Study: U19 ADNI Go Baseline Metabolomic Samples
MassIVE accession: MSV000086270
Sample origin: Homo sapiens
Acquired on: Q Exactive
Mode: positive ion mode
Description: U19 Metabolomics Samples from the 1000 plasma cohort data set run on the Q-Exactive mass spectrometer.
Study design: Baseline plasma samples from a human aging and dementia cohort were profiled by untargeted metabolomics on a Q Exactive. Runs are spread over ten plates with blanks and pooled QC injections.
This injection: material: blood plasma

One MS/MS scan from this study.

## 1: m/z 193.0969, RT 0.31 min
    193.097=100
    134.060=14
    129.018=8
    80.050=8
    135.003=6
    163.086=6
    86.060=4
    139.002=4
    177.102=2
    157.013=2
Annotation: [M+H]+ of C10H12N2O2; best candidate, uncertain: 3-Hydroxycotinine, CN1C(=O)C(O)CC1c1cccnc1.
Annotated peaks: 193.097 = C10H13N2O2+ precursor | 163.086 = C9H11N2O+ | 134.060 = C8H8NO+ | 86.060 = C4H8NO+ | 80.050 = C5H6N+
Candidates for C10H12N2O2 [M+H]+, with the chance of each: 3-Hydroxycotinine, CN1C(=O)C(O)CC1c1cccnc1: 0.54 | 3-hydroxy-1-methyl-5-pyridin-4-ylpyrrolidin-2-one, CN1C(=O)C(O)CC1c1ccncc1: 0.03 | not listed: 0.43
